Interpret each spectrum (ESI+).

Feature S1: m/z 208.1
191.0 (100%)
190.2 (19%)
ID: Ion formula probably C10H11ClN3+. This scan alone may not settle the call. Retention time: 713 s. Collision energy 35.

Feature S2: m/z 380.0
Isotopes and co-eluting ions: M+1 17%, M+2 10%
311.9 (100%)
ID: Likely inorganic or metal-containing ion. This scan alone may not settle the call. Estimated probability 0.78. Retention time: 699 s. Collision energy 35.

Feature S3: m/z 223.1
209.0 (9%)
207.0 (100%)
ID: Likely siloxane background ion. This scan alone may not settle the call. Estimated probability 0.93. Retention time: 735 s. Collision energy 35.

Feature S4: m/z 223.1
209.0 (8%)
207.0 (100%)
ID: Likely siloxane background ion. This scan alone may not settle the call. Estimated probability 0.93. Retention time: 750 s. Collision energy 35.

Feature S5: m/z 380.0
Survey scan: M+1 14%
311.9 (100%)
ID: Likely inorganic or metal-containing ion. This scan alone may not settle the call. Estimated probability 0.78. Retention time: 695 s. Collision energy 35.

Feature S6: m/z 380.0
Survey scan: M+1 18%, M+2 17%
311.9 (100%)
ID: Likely inorganic or metal-containing ion. Estimated probability 0.65. Retention time: 738 s. Collision energy 35.

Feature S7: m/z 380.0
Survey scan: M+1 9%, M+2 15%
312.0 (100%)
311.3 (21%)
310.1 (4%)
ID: Likely inorganic or metal-containing ion. This scan alone may not settle the call. Estimated probability 0.78. Retention time: 725 s. Collision energy 35.

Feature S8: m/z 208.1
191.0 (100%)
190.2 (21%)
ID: Ion formula probably C10H11ClN3+. This scan alone may not settle the call. Estimated probability 0.83. Retention time: 717 s. Collision energy 35.
Possible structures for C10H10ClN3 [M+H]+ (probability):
[4-(4-chloropyrazol-1-yl)phenyl]methanamine, NCc1ccc(-n2cc(Cl)cn2)cc1: 6%
[1-(2-chlorophenyl)pyrazol-3-yl]methanamine, NCc1ccn(-c2ccccc2Cl)n1: 5%
other: 89%

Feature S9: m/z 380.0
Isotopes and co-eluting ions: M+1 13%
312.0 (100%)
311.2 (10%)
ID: Likely inorganic or metal-containing ion. This scan alone may not settle the call. Estimated probability 0.78. Retention time: 723 s. Collision energy 35.

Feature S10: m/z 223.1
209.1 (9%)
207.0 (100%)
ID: Likely siloxane background ion. Estimated probability 0.95. Retention time: 741 s. Collision energy 35.

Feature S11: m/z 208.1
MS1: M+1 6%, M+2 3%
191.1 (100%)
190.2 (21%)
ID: Ion formula probably C10H11ClN3+. This scan alone may not settle the call. Retention time: 726 s. Collision energy 35.

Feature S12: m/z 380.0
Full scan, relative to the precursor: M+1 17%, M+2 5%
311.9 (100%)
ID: Likely inorganic or metal-containing ion. This scan alone may not settle the call. Estimated probability 0.78. Retention time: 730 s. Collision energy 35.

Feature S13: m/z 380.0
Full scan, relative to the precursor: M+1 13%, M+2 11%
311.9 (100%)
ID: Likely inorganic or metal-containing ion. Estimated probability 0.65. Retention time: 743 s. Collision energy 35.

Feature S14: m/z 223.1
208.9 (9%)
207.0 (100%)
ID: Likely siloxane background ion. This scan alone may not settle the call. Estimated probability 0.93. Retention time: 737 s. Collision energy 35.

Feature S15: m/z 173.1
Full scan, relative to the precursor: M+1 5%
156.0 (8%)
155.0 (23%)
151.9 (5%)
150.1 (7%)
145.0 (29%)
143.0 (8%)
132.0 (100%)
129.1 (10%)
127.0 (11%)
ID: Ion formula probably C8H17N2O2+. This ion alone may not settle the call. Retention time: 746 s. Collision energy 35.

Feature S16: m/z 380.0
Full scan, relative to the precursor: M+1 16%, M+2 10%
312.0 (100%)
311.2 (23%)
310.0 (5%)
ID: Likely inorganic or metal-containing ion. This scan alone may not settle the call. Estimated probability 0.78. Retention time: 719 s. Collision energy 35.

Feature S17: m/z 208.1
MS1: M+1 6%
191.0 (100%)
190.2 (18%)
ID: Ion formula probably C10H11ClN3+. This scan alone may not settle the call. Retention time: 712 s. Collision energy 35.

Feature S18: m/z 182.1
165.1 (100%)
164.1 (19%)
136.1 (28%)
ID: Ion formula probably C9H12NO3+. This scan alone may not settle the call. Retention time: 731 s. Collision energy 35.

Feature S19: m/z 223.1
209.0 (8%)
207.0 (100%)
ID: Ion formula probably C11H15N2O3+. This ion alone may not settle the call. Retention time: 733 s. Collision energy 35.

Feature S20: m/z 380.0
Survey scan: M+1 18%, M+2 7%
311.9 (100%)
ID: Likely inorganic or metal-containing ion. This scan alone may not settle the call. Estimated probability 0.78. Retention time: 697 s. Collision energy 35.

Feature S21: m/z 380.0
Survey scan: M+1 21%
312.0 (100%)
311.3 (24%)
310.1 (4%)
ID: Likely inorganic or metal-containing ion. This scan alone may not settle the call. Estimated probability 0.78. Retention time: 734 s. Collision energy 35.

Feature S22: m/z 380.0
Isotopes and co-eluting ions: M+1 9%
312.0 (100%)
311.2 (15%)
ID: Likely inorganic or metal-containing ion. This scan alone may not settle the call. Estimated probability 0.78. Retention time: 750 s. Collision energy 35.

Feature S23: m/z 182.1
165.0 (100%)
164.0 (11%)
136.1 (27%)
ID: The ion is C9H12NO3+. This scan alone may not settle the call. Retention time: 731 s. Collision energy 35.

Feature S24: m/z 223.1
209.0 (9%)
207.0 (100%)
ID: Ion formula probably C11H15N2O3+. This ion alone may not settle the call. Retention time: 743 s. Collision energy 35.

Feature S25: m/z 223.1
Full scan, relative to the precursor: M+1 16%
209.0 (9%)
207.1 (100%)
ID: Ion formula probably C11H15N2O3+. This ion alone may not settle the call. Retention time: 745 s. Collision energy 35.

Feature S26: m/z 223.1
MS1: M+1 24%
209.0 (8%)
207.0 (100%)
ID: The ion is C11H15N2O3+. This ion alone may not settle the call. Retention time: 740 s. Collision energy 35.

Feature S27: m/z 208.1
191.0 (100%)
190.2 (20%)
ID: Ion formula probably C10H11ClN3+. This scan alone may not settle the call. Retention time: 730 s. Collision energy 35.

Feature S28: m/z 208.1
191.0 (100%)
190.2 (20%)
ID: Ion formula probably C10H11ClN3+. This scan alone may not settle the call. Retention time: 721 s. Collision energy 35.

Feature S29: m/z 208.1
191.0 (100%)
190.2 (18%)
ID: Ion formula probably C10H11ClN3+. This scan alone may not settle the call. Retention time: 728 s. Collision energy 35.

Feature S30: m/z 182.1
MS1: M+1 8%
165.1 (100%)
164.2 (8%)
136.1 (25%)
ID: The ion is C9H12NO3+. This scan alone may not settle the call. Retention time: 733 s. Collision energy 35.

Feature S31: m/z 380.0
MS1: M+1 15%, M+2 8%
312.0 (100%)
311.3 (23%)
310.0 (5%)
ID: Likely inorganic or metal-containing ion. This scan alone may not settle the call. Estimated probability 0.78. Retention time: 703 s. Collision energy 35.

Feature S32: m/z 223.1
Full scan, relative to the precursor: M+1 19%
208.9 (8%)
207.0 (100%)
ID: The ion is C11H15N2O3+. This ion alone may not settle the call. Retention time: 748 s. Collision energy 35.

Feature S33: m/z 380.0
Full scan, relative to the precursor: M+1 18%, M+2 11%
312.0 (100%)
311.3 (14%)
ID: Likely inorganic or metal-containing ion. This scan alone may not settle the call. Estimated probability 0.78. Retention time: 736 s. Collision energy 35.

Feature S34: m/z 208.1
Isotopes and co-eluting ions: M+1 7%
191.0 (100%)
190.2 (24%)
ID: Ion formula probably C10H11ClN3+. This scan alone may not settle the call. Retention time: 715 s. Collision energy 35.

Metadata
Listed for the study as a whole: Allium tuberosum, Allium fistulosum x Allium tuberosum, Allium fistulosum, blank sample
MS platform: LTQ-FT (Thermo Fisher Scientific)
Sample metadata: tissue: leaf; organism: Allium tuberosum; cultivar: Kinumidori
Project: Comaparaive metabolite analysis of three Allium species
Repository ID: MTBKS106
